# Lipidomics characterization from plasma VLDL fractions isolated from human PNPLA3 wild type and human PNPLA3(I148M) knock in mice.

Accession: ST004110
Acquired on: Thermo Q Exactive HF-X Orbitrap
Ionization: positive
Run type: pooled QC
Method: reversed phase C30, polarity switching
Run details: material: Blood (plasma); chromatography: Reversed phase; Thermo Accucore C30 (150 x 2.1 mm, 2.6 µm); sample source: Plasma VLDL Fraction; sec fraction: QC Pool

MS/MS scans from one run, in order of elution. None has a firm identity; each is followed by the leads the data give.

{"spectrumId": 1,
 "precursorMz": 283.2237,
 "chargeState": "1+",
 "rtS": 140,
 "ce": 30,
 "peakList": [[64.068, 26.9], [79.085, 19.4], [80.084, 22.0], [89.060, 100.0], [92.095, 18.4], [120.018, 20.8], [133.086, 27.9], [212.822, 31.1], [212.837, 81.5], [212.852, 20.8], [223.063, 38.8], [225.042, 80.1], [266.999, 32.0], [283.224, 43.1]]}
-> Low-mass fragments fit 133.086 C6H13O3+, 89.060 C4H9O2+. Often a marker: 133.086 (polyethylene glycol unit), 89.060 (polyethylene glycol unit); isomers are possible. The spectrum may be mixed.

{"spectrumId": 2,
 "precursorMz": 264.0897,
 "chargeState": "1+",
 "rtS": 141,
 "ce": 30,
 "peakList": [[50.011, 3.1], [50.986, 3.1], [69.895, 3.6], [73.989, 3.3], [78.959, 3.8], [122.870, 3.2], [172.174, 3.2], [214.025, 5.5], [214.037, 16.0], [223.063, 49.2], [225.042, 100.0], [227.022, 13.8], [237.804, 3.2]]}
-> Likely siloxane background ion. Estimated probability 0.95.

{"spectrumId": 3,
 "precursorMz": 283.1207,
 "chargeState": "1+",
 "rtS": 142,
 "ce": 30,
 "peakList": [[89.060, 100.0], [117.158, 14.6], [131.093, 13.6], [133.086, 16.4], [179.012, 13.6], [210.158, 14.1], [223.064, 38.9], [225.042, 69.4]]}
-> Likely siloxane background ion. Estimated probability 0.95.

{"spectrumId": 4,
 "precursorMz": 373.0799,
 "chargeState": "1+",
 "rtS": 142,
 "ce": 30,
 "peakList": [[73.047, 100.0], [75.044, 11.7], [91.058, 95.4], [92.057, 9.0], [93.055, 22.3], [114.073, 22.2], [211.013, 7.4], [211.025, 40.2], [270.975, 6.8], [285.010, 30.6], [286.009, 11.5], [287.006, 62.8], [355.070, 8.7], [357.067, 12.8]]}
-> Likely siloxane background ion. Estimated probability 0.95. The spectrum may be mixed.

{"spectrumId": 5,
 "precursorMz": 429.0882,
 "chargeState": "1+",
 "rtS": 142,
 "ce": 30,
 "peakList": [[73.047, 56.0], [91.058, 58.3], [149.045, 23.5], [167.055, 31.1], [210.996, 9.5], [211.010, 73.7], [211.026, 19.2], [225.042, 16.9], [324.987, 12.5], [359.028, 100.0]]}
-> Likely siloxane background ion. Estimated probability 0.95.

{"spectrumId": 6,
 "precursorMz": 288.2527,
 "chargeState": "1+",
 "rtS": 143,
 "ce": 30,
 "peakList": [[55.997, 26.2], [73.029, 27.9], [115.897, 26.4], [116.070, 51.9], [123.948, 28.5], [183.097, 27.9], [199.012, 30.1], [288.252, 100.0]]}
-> Ion formula probably C16H34NO3+.

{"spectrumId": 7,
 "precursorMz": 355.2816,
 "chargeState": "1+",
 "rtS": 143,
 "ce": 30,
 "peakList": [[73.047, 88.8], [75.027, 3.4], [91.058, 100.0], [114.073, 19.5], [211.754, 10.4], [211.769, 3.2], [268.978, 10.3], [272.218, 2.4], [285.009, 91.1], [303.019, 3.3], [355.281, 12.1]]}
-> Likely siloxane background ion. Estimated probability 0.95. The spectrum may be mixed.

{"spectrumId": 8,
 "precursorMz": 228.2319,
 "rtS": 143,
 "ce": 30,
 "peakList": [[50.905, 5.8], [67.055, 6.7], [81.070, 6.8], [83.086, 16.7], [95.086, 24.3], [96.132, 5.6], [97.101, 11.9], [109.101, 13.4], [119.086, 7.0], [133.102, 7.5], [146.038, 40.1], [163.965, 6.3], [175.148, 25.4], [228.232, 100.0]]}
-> Ion formula probably C14H30NO+. The spectrum may be mixed.

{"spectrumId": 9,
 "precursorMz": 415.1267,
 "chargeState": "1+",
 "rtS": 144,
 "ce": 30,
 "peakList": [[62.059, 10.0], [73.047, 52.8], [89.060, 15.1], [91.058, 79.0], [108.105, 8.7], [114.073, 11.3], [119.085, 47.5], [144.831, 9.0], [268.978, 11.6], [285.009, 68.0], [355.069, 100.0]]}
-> Likely siloxane background ion. Estimated probability 0.95.

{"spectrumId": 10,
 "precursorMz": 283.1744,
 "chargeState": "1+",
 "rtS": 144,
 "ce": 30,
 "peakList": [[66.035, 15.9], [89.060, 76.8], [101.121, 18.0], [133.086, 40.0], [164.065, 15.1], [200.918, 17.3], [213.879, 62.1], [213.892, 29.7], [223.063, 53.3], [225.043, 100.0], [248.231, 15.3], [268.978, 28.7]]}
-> Ion formula probably C12H27O7+. Some main peaks are unassigned, so the spectrum may be mixed. The spectrum may be mixed.

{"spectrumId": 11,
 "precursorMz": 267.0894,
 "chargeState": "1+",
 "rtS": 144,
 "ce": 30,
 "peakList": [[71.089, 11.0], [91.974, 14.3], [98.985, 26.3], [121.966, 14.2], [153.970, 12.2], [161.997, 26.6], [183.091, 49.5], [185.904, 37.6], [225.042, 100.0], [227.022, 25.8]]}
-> Likely siloxane background ion. Estimated probability 0.95. The spectrum may be mixed.

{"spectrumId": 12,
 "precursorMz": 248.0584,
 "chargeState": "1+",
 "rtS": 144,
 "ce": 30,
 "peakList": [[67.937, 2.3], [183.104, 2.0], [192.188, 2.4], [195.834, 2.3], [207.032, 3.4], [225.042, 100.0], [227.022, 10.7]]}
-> Likely siloxane background ion. Estimated probability 0.95.

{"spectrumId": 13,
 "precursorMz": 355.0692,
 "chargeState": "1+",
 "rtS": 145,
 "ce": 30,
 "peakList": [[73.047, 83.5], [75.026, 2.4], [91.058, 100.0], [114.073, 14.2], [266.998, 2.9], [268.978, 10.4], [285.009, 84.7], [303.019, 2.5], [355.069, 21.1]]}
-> Likely siloxane background ion. Estimated probability 0.95.

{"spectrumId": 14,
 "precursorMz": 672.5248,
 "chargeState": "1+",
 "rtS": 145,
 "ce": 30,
 "peakList": [[72.982, 5.1], [87.044, 8.2, "C4H7O2+"], [89.060, 100.0, "C4H9O2+"], [133.086, 68.5, "C6H13O3+"], [160.018, 5.5], [177.112, 12.4, "C8H17O4+"], [179.920, 5.8], [222.023, 5.5], [313.057, 7.1], [351.973, 6.2], [588.881, 5.8]]}
-> Ion C34H74NO11+, likely [M+NH4]+ of C34H70O11; structure open. Estimated probability 0.89.
Ranked candidates for C34H70O11 [M+NH4]+: CCCCCCCCCCCCCCOCCOCCOCCOCCOCCOCCOCCOCCOCCOCCO 0.28 | CCCCCCCCCCCCC(C)OCCOCCOCCOCCOCCOCCOCCOCCOCCOCCO (in silico) 0.05 | something else 0.67

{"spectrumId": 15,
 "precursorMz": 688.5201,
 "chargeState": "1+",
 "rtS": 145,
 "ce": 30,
 "peakList": [[71.086, 8.6, "C5H11+"], [87.044, 9.4, "C4H7O2+"], [89.060, 100.0, "C4H9O2+"], [90.878, 5.7], [133.086, 58.9, "C6H13O3+"], [135.958, 5.6], [139.844, 5.4], [236.850, 5.7], [237.105, 5.4], [275.151, 5.6], [296.232, 5.5], [440.097, 6.9], [513.372, 5.5], [527.350, 6.3]]}
-> Ion C34H74NO12+, likely [M+NH4]+ of C34H70O12; structure open. Estimated probability 0.80.
Ranked candidates for C34H70O12 [M+NH4]+: CCCCCCCCCCCCOCCOCCOCCOCCOCCOCCOCCOCCOCCOCCOCCO 0.51 | something else 0.49

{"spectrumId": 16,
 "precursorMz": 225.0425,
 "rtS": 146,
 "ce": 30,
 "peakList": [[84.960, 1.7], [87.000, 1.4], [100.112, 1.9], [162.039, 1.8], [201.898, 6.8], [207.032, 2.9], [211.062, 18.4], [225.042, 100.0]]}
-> No confident match or formula. The spectrum may be mixed.

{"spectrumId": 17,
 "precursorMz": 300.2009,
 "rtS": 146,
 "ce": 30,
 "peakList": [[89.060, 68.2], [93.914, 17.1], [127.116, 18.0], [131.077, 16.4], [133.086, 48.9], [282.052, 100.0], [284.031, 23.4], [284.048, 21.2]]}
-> Low-mass fragments fit 89.060 C4H9O2+. Often a marker: 89.060 (polyethylene glycol unit); isomers are possible. The spectrum may be mixed.

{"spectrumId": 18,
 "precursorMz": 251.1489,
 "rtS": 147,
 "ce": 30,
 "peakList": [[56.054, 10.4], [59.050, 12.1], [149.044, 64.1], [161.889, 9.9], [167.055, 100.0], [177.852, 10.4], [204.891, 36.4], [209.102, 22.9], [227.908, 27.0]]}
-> Likely siloxane background ion. Estimated probability 0.95.

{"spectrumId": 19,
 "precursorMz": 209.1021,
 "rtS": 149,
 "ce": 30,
 "peakList": [[84.960, 3.9], [149.045, 46.0, "C5H9O5+"], [167.055, 100.0, "C5H11O6+"], [190.071, 9.2], [191.092, 3.0], [209.102, 8.9, "C8H17O6+ precursor"]]}
-> Ion formula probably C8H17O6+. Estimated probability 0.56.
Ranked candidates for C8H16O6 [M+H]+: propan-2-yl (2S,3R,4R)-2,3,4,5-tetrahydroxypentanoate, CC(C)OC(=O)C(O)C(O)C(O)CO 0.19 | something else 0.81

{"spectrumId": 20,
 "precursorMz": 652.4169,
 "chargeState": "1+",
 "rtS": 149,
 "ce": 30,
 "peakList": [[65.080, 2.2], [68.883, 2.1], [86.097, 4.7, "C5H12N+"], [87.067, 2.2], [90.054, 2.5], [124.093, 2.2], [161.843, 2.0], [184.073, 100.0, "C5H15NO4P+"], [413.296, 2.4]]}
-> Probably PC 24:1;O2, C32H63NO10P, as [M]+. Estimated probability 0.74.

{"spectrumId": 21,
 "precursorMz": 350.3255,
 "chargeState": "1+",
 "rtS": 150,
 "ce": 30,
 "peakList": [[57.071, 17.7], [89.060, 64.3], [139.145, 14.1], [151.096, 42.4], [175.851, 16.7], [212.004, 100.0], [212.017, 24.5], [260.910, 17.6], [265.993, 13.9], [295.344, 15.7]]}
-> Ion formula probably C19H44NO4+. The call may need more than this one scan. Some main peaks are unassigned, so the spectrum may be mixed.

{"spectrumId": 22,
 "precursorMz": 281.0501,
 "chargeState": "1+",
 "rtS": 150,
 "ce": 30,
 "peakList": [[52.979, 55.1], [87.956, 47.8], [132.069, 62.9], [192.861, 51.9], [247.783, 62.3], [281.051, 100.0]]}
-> Likely inorganic or metal-containing ion. Estimated probability 0.65.

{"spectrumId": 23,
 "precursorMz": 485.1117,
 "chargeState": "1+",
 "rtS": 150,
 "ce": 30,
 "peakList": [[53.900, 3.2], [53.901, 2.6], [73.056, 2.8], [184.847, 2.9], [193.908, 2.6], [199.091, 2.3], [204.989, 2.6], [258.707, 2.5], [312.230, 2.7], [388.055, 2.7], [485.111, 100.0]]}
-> Composition C23H21F3N2NaO3S+; not identified further. Another ion of the same compound would help confirm this.

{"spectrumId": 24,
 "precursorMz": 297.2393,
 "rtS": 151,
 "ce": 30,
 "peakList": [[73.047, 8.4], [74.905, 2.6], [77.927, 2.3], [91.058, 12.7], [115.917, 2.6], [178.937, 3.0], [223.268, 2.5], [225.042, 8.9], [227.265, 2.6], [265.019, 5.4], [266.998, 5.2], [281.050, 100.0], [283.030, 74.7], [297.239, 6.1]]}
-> Likely siloxane background ion. Estimated probability 0.95. The spectrum may be mixed.

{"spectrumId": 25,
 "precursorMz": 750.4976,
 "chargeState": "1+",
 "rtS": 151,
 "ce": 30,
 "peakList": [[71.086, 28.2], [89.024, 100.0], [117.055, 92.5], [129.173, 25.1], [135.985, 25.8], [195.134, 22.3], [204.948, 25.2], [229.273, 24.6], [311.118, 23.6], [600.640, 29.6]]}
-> Low-mass fragments fit 117.055 C5H9O3+, 89.024 C3H5O3+, 71.086 C5H11+.

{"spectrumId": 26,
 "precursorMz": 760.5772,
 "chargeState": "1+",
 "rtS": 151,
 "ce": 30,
 "peakList": [[57.994, 8.0], [61.958, 8.3], [87.044, 12.5, "C4H7O2+"], [89.060, 100.0, "C4H9O2+"], [133.086, 60.4, "C6H13O3+"], [161.900, 8.5], [177.112, 9.7, "C8H17O4+"], [194.205, 9.3], [248.957, 8.2], [263.320, 8.9], [296.188, 7.8], [375.181, 8.3], [598.417, 9.0]]}
-> Ion C38H82NO13+, likely [M+NH4]+ of C38H78O13; structure open. Estimated probability 0.78.
Ranked candidates for C38H78O13 [M+NH4]+: CCCCCCCCCCCCCCOCCOCCOCCOCCOCCOCCOCCOCCOCCOCCOCCOCCO 0.37 | something else 0.63

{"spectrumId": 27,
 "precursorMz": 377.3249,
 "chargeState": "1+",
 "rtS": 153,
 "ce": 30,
 "peakList": [[55.949, 29.4], [58.903, 30.9], [61.891, 29.0], [71.064, 29.3], [71.086, 37.9, "C5H11+"], [74.096, 32.3], [89.060, 100.0], [133.086, 42.5]]}
-> Ion formula probably C21H45O5+. Another ion of the same compound would help confirm this. Estimated probability 0.63.

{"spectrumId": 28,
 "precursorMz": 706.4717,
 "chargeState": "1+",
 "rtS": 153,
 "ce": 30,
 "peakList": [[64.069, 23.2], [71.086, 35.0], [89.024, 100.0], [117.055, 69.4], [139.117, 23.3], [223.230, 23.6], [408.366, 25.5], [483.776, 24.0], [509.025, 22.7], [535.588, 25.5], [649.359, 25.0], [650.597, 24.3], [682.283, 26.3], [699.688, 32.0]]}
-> Formula candidates: C36H68NO12+ 0.14. Low-mass fragments fit 117.055 C5H9O3+, 89.024 C3H5O3+, 71.086 C5H11+.

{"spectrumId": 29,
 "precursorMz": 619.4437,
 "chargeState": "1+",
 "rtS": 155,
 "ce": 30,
 "peakList": [[61.966, 7.9], [65.967, 6.2], [105.992, 5.4], [143.864, 6.1], [184.073, 100.0, "C5H15NO4P+"], [386.731, 6.7], [389.837, 7.7], [426.873, 6.8]]}
-> Tentatively the lipid PC O-24:3 (C32H60NO7P, [M+NH4]+). Estimated probability 0.69.
